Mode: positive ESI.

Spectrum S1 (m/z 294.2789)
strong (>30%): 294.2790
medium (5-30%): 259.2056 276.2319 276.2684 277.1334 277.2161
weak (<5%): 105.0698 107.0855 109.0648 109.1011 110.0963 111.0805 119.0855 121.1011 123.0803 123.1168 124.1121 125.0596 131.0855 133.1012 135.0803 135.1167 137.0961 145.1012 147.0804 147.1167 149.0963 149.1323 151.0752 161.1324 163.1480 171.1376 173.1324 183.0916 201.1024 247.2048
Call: Best ion formula, uncertain: C19H36NO+. Eluted at 250 s.

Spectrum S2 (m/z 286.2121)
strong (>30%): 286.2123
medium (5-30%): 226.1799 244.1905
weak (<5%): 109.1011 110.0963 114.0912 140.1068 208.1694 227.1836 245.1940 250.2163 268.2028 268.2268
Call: Formula candidates: C14H28N3O3+ 0.88. Top candidate: [M+H]+ of C14H27N3O3. Under C14H28N3O3+: assigned ions: 268.2028 C14H26N3O2+, 244.1905 C13H26NO3+, 226.1799 C13H24NO2+, 208.1694 C13H22NO+, 140.1068 C8H14NO+, 114.0912 C6H12NO+, 110.0963 C7H12N+, 109.1011 C8H13+. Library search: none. Eluted at 251 s.

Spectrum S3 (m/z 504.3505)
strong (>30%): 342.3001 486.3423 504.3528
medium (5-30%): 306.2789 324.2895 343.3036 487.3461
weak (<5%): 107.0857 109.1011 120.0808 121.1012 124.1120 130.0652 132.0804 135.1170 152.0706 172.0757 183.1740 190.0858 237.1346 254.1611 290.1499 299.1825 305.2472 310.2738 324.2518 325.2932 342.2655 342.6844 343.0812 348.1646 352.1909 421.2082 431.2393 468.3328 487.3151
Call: Ion C26H50NO8+, likely [M+H]+ of C26H49NO8; structure open. Estimated probability 0.84. Eluted at 255 s.
Assigned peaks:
504.3528: C26H50NO8+ precursor
486.3423: C26H48NO7+ (H2O lost)
342.3001: C20H40NO3+
324.2895: C20H38NO2+
310.2738: C19H36NO2+
306.2789: C20H36NO+
190.0858: C11H12NO2+
183.1740: C12H23O+
124.1120: C8H14N+
109.1011: C8H13+

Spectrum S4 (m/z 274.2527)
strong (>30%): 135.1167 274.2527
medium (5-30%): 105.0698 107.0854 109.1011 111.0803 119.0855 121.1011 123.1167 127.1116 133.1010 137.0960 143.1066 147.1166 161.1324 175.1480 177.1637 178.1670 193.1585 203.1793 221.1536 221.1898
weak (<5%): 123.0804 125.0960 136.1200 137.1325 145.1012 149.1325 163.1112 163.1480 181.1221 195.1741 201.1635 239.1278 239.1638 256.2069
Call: Formula candidates: C19H32N+ 0.66. Top candidate: [M+H]+ of C19H31N. Under C19H32N+: main product ions: 203.1793 C15H23+, 201.1635 C15H21+, 177.1637 C13H21+, 175.1480 C13H19+, 163.1480 C12H19+, 161.1324 C12H17+, 149.1325 C11H17+, 147.1166 C11H15+, 145.1012 C11H13+, 137.1325 C10H17+, 135.1167 C10H15+, 133.1010 C10H13+, 123.1167 C9H15+, 121.1011 C9H13+, 119.0855 C9H11+, 109.1011 C8H13+, 107.0854 C8H11+, 105.0698 C8H9+. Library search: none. Eluted at 255 s.

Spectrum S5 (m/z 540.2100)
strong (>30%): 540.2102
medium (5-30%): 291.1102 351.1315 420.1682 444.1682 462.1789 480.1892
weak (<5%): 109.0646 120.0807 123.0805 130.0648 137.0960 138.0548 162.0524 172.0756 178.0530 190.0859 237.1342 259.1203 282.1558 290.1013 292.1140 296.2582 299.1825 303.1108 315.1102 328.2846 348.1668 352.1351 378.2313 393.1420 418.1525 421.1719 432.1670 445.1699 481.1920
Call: Best ion formula, uncertain: C29H29F3N3O4+. Estimated probability 0.51. Eluted at 256 s.
Assigned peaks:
540.2102: C29H29F3N3O4+ precursor
480.1892: C27H25F3N3O2+ (C2H4O2 lost)
462.1789: C27H23F3N3O+ (C2H6O3 lost)
444.1682: C27H21F3N3+ (C2H8O4 lost)
432.1670: C26H21F3N3+
420.1682: C25H21F3N3+
418.1525: C25H19F3N3+
348.1668: C19H21F3N3+
315.1102: C18H14F3N2+
303.1108: C17H14F3N2+
291.1102: C16H14F3N2+
290.1013: C13H15F3NO3+
190.0859: C11H12NO2+
172.0756: C11H10NO+
162.0524: C7H7F3N+
138.0548: C7H8NO2+
137.0960: C9H13O+
130.0648: C9H8N+
123.0805: C8H11O+
120.0807: C8H10N+

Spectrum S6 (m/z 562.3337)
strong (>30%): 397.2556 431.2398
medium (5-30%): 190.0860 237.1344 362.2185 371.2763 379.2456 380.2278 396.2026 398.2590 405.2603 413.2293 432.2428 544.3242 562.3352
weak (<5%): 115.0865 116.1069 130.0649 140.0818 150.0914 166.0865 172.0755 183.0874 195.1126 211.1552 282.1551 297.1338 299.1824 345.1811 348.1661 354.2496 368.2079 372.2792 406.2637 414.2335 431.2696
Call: Best ion formula, uncertain: C27H44N7O6+. Estimated probability 0.50. Eluted at 257 s.
Assigned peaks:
562.3352: C27H44N7O6+ precursor
544.3242: C27H42N7O5+ (H2O lost)
431.2398: C21H31N6O4+
413.2293: C21H29N6O3+
405.2603: C20H33N6O3+
397.2556: C18H33N6O4+
380.2278: C18H30N5O4+
379.2456: C18H31N6O3+
371.2763: C17H35N6O3+
362.2185: C18H28N5O3+
190.0860: C11H12NO2+
183.0874: C7H11N4O2+

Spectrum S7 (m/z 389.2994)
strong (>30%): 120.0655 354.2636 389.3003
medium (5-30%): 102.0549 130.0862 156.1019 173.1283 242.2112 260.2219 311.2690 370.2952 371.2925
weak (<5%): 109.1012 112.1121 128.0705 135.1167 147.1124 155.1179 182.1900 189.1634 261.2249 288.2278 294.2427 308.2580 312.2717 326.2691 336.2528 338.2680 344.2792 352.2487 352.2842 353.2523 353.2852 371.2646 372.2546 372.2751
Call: Best ion formula, uncertain: C20H41N2O5+. Estimated probability 0.74. Eluted at 259 s.
Structure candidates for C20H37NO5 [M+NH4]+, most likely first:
CCCCCCCCC(=O)CCCCCCC(=O)NC(C(=O)O)C(C)O (in silico) 0.11
other 0.89
Assigned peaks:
389.3003: C20H41N2O5+ precursor
371.2925: C20H39N2O4+ (H2O lost)
354.2636: C20H36NO4+ (H2O + NH3 lost)
336.2528: C20H34NO3+ (2 H2O + NH3 lost)
311.2690: C18H35N2O2+ (C2H6O3 lost)
308.2580: C19H34NO2+ (CH7NO3 lost)
294.2427: C18H32NO2+ (C2H9NO3 lost)
260.2219: C14H30NO3+
242.2112: C14H28NO2+
173.1283: C8H17N2O2+
156.1019: C8H14NO2+
147.1124: C6H15N2O2+
130.0862: C6H12NO2+
120.0655: C4H10NO3+
102.0549: C4H8NO2+

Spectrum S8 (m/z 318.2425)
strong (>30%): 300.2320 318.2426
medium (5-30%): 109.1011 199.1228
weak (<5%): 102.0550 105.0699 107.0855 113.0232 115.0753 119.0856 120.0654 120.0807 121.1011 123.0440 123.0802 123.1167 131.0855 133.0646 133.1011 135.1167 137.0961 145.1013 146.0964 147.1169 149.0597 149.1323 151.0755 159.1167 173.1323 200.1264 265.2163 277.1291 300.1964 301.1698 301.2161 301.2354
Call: Ion C20H32NO2+, likely [M+H]+ of C20H31NO2; structure open. Estimated probability 0.79. Eluted at 264 s.
Structure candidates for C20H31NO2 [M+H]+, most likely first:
17beta-Hydroxy-4,17-dimethyl-4-azaandrost-5-en-3-one, CN1C(=O)CCC2(C)C1=CCC1C2CCC2(C)C1CCC2(C)O 0.20
CC1C=C2N(C)C(=O)CCC2(C)C2CCC3(C)C(O)CCC3C12 0.08
CC1CC2C3CCC4N(C)C(=O)C=CC4(C)C3CCC2(C)C1O 0.06
other 0.66
Assigned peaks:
318.2426: C20H32NO2+ precursor
301.2161: C20H29O2+ (NH3 lost)
300.2320: C20H30NO+ (H2O lost)
265.2163: C17H29O2+ (C3H3N lost)
159.1167: C12H15+
149.1323: C11H17+
149.0597: C9H9O2+
146.0964: C10H12N+
135.1167: C10H15+
133.1011: C10H13+
133.0646: C9H9O+
131.0855: C10H11+
123.1167: C9H15+
123.0802: C8H11O+
123.0440: C7H7O2+
121.1011: C9H13+
120.0807: C8H10N+
119.0856: C9H11+
115.0753: C6H11O2+
109.1011: C8H13+
107.0855: C8H11+

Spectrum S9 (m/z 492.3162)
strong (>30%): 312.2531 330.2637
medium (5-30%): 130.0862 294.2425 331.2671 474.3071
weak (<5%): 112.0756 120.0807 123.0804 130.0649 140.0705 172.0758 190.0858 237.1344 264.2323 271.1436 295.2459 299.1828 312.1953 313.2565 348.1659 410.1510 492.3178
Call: Best ion formula, uncertain: C24H46NO9+. Estimated probability 0.68. Eluted at 264 s.
Assigned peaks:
492.3178: C24H46NO9+ precursor
474.3071: C24H44NO8+ (H2O lost)
330.2637: C18H36NO4+
312.2531: C18H34NO3+
294.2425: C18H32NO2+
130.0862: C6H12NO2+

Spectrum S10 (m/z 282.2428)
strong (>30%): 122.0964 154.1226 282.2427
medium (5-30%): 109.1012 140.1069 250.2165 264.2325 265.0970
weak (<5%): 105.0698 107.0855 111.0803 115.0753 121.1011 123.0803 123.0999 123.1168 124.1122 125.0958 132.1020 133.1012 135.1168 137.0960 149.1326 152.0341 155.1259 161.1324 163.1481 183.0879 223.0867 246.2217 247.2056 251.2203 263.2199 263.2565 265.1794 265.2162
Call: Best ion formula, uncertain: C17H32NO2+. Estimated probability 0.83. Eluted at 265 s.
Assigned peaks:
282.2427: C17H32NO2+ precursor
265.2162: C17H29O2+ (NH3 lost)
264.2325: C17H30NO+ (H2O lost)
250.2165: C16H28NO+ (CH4O lost)
154.1226: C9H16NO+
140.1069: C8H14NO+
122.0964: C8H12N+
121.1011: C9H13+
109.1012: C8H13+

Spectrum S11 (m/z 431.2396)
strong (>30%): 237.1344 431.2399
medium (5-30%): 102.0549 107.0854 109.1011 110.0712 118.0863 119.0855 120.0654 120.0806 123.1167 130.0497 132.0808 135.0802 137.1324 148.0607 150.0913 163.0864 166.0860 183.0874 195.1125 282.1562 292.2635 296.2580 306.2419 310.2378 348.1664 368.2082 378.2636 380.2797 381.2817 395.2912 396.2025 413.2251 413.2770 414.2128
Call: Best ion formula, uncertain: C21H31N6O4+. This scan alone may not settle the call. Estimated probability 0.75. Eluted at 267 s.
Assigned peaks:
431.2399: C21H31N6O4+ precursor
414.2128: C21H28N5O4+ (NH3 lost)
396.2025: C21H26N5O3+ (H2O + NH3 lost)
368.2082: C20H26N5O2+ (CH5NO2 lost)
348.1664: C16H22N5O4+ (C5H9N lost)
282.1562: C12H20N5O3+
237.1344: C11H17N4O2+
195.1125: C10H15N2O2+
183.0874: C7H11N4O2+
166.0860: C9H12NO2+
163.0864: C9H11N2O+
150.0913: C9H12NO+
148.0607: C5H10NO4+
137.1324: C10H17+
135.0802: C9H11O+
132.0808: C9H10N+
130.0497: C5H8NO3+
123.1167: C9H15+
120.0806: C8H10N+
120.0654: C4H10NO3+
119.0855: C9H11+
118.0863: C5H12NO2+
110.0712: C5H8N3+
109.1011: C8H13+
107.0854: C8H11+
102.0549: C4H8NO2+

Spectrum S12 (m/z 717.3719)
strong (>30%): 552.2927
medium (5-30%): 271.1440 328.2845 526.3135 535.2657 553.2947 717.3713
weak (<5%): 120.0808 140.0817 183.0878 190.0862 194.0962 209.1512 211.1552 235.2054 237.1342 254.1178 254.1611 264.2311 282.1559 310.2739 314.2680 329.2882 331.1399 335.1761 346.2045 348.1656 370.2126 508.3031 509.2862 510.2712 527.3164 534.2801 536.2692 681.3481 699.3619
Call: Best ion formula, uncertain: C37H49N8O7+. Estimated probability 0.56. Eluted at 271 s.
Assigned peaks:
717.3713: C37H49N8O7+ precursor
535.2657: C28H35N6O5+
328.2845: C19H38NO3+
271.1440: C16H19N2O2+

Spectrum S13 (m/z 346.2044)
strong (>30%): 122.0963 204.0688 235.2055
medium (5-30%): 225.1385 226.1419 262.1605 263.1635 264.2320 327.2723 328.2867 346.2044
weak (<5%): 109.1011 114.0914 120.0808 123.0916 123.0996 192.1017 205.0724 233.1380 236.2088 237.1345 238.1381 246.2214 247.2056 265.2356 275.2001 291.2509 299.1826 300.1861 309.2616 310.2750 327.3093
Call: Formula candidates: C17H32NO4S+ 0.52. Under C17H32NO4S+: main product ions: 264.2320 C17H30NO+, 263.1635 C16H23O3+, 235.2055 C16H27O+, 204.0688 C8H14NO3S+, 122.0963 C8H12N+. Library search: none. Eluted at 273 s.

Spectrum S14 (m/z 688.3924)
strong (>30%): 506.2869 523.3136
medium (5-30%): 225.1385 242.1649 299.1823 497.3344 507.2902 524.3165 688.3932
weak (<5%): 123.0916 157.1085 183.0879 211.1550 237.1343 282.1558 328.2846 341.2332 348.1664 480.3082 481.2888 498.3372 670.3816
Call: Formula: undetermined. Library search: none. Eluted at 274 s.

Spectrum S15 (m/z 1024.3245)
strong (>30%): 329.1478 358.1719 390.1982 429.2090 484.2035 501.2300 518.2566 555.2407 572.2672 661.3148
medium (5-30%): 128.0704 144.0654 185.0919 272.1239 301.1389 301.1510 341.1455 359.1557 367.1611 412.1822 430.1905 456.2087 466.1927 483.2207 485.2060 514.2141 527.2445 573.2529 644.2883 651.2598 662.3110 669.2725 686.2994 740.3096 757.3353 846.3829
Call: Fragments with one fitting formula: 144.0654 C6H10NO3+. Formula: undetermined. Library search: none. Eluted at 278 s.

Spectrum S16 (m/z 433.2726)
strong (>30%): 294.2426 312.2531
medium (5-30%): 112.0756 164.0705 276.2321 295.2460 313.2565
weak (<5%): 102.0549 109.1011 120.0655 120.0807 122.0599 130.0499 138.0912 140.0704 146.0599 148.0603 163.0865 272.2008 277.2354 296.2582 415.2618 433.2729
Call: Best ion formula, uncertain: C21H41N2O5S+. Estimated probability 0.69. Eluted at 280 s.
Assigned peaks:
433.2729: C21H41N2O5S+ precursor
312.2531: C18H34NO3+
294.2426: C18H32NO2+
276.2321: C18H30NO+
164.0705: C9H10NO2+
112.0756: C6H10NO+

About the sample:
Sample origin: Streptomyces sp.
Mass spectrometer: Q Exactive
Method: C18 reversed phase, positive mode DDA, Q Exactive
Extract: methanol
Time: 14 days
Medium: ISP-2 agar
Material: culture extract
Study: 100 actinobacteria strains in ISP-2 media
